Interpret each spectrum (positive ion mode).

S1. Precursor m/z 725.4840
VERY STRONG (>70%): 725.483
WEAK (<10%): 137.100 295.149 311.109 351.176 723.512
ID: Tentative composition C40H69O11+. RT 457 s.

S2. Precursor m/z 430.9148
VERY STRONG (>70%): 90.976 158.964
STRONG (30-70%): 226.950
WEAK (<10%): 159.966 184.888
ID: Probably not a sample metabolite as such: salt cluster ion, C6H6O12Na7+. RT 729 s.

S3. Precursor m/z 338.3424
VERY STRONG (>70%): 83.085 [C6H11+] 95.085 [C7H11+] 97.101 [C7H13+]
STRONG (30-70%): 69.069 [C5H9+] 81.069 [C6H9+] 93.069 [C7H9+] 97.065 [C6H9O+] 100.076 [C5H10NO+] 107.086 [C8H11+] 109.102 [C8H13+] 111.081 [C7H11O+] 121.101 [C9H13+] 135.116 [C10H15+] 209.078
MEDIUM (10-30%): 71.083 79.055 [C6H7+] 83.049 [C5H7O+] 85.101 [C6H13+] 86.060 [C4H8NO+] 88.075 [C4H10NO+] 111.117 [C8H15+] 114.093 123.042 123.116 [C9H15+] 125.096 [C8H13O+] 139.112 [C9H15O+ loss of C13H29N] 142.122 [C8H16NO+ loss of C14H28] 149.132 [C11H17+ loss of C11H27NO] 183.065 205.085 235.129 237.109 277.142 279.123 321.309 338.342 [C22H44NO+ (precursor)]
ID: C22H44NO+; most likely C22H43NO as [M+H]+. No structure assigned. RT 643 s.

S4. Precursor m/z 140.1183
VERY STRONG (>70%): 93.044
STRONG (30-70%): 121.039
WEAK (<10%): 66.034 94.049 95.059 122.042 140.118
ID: Low-mass fragments fit 95.059 C5H7N2+, 66.034 C4H4N+. No confident formula. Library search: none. RT 14 s.

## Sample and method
Source: Ceratotherium simum simum
Mass spectrometer: maXis
Preparation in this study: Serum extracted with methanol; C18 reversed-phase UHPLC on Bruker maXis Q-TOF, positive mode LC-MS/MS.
This injection: extract: methanol; material: serum; treatment: digested
Project: SD Zoo - Rhino serum - 2020
